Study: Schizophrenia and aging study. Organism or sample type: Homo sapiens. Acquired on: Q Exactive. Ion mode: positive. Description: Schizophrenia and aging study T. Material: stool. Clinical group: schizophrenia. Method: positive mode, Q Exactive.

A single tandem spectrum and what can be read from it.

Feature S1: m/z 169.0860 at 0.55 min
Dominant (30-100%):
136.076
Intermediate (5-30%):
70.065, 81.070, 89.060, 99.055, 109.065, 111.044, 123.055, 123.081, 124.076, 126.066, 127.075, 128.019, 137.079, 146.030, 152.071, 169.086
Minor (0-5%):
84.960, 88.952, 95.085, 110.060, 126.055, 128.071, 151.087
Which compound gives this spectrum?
Likely formula C9H12O3 ([M+H]+, ion C9H13O3+). Some main peaks are unassigned, so the spectrum may be mixed.
